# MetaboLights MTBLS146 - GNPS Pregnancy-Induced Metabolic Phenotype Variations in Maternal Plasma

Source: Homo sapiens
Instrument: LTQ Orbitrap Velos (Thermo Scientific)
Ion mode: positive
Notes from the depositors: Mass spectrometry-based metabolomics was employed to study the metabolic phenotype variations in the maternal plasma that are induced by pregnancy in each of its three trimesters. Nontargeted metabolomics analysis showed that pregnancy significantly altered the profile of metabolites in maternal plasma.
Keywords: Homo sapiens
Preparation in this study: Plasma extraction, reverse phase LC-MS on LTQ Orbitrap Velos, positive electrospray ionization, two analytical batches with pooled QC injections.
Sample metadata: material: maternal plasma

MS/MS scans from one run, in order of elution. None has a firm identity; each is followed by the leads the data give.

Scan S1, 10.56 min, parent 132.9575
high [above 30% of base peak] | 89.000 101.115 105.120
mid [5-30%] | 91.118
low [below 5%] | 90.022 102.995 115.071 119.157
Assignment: Likely inorganic or metal-containing ion. This scan alone may not settle the call. Estimated probability 0.78.

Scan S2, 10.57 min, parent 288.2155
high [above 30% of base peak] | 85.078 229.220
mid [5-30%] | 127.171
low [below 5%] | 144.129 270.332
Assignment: Composition C15H30NO4+; not identified further. This scan alone may not settle the call. Much of the strong signal is not assigned to this ion.

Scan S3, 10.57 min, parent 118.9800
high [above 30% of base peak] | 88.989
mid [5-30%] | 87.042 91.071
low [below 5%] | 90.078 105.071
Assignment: Likely inorganic or metal-containing ion. This scan alone may not settle the call. Estimated probability 0.77.

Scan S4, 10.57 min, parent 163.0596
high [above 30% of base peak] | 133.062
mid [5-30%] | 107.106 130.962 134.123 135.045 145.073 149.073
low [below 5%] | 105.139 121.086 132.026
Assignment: Tentative composition C6H11O5+. This scan alone may not settle the call. Much of the strong signal is not assigned to this ion.

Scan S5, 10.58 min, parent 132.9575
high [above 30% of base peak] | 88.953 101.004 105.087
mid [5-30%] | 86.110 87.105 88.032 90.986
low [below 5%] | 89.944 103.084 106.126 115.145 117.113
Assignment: Likely inorganic or metal-containing ion. This scan alone may not settle the call. Estimated probability 0.78.

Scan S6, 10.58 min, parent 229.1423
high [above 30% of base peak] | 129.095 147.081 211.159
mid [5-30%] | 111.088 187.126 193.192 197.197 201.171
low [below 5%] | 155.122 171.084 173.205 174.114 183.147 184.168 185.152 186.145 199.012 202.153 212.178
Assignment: Tentative composition C12H21O4+. This scan alone may not settle the call. Much of the strong signal is not assigned to this ion.

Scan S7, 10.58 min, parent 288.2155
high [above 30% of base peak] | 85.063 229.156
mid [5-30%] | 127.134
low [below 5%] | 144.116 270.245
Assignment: Tentative composition C15H30NO4+. This scan alone may not settle the call. Much of the strong signal is not assigned to this ion.

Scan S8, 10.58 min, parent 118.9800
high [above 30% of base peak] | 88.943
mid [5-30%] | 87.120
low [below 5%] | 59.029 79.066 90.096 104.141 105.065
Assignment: Likely inorganic or metal-containing ion. This scan alone may not settle the call. Estimated probability 0.78.

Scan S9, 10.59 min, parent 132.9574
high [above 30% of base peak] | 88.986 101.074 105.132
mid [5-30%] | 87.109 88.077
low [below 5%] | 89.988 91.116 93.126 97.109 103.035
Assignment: Likely inorganic or metal-containing ion. This scan alone may not settle the call. Estimated probability 0.73.

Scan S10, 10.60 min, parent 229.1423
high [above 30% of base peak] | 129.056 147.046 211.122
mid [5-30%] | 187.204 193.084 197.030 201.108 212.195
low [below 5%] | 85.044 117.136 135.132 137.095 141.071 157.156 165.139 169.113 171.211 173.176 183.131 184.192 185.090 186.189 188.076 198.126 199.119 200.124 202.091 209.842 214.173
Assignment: Tentative composition C12H21O4+. This scan alone may not settle the call. Much of the strong signal is not assigned to this ion.

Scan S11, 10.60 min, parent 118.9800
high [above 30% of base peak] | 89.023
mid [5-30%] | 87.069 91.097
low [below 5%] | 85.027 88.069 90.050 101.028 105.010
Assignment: Likely inorganic or metal-containing ion. This scan alone may not settle the call. Estimated probability 0.78.

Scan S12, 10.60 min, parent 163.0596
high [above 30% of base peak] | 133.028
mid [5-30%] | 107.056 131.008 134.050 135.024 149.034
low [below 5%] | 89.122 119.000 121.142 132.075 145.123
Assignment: Tentative composition C6H11O5+. This scan alone may not settle the call. Much of the strong signal is not assigned to this ion.

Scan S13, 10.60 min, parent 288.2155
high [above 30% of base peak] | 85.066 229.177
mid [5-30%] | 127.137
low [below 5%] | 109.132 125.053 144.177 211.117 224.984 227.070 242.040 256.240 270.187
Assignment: Tentative composition C15H30NO4+. This scan alone may not settle the call. Much of the strong signal is not assigned to this ion.

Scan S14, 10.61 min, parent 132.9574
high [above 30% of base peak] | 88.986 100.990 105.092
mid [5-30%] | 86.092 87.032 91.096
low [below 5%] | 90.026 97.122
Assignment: Likely inorganic or metal-containing ion. This scan alone may not settle the call. Estimated probability 0.76.

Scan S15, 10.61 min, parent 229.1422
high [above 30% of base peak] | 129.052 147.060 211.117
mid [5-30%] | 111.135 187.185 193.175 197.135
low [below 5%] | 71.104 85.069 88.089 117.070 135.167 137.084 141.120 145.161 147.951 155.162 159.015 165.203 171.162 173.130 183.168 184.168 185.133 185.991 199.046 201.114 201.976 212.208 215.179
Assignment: Composition C12H21O4+; not identified further. This scan alone may not settle the call. Much of the strong signal is not assigned to this ion.

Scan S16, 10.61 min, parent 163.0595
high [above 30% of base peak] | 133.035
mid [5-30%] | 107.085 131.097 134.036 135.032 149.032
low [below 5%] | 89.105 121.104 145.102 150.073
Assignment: Tentative composition C6H11O5+. This scan alone may not settle the call. Much of the strong signal is not assigned to this ion.
